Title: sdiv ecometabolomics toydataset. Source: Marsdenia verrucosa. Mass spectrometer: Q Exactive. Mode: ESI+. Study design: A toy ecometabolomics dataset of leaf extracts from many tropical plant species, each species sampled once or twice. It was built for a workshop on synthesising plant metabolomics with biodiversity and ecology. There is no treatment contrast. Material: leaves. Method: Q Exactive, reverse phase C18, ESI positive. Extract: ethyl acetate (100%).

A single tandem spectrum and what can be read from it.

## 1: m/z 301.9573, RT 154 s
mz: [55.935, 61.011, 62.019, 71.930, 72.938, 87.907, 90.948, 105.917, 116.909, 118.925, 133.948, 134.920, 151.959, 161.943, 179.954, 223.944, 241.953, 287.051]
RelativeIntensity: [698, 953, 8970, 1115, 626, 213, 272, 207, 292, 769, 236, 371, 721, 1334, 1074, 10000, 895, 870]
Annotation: Reads as iron adduct ion (FeC12H8NO3S+). Estimated probability 0.64.
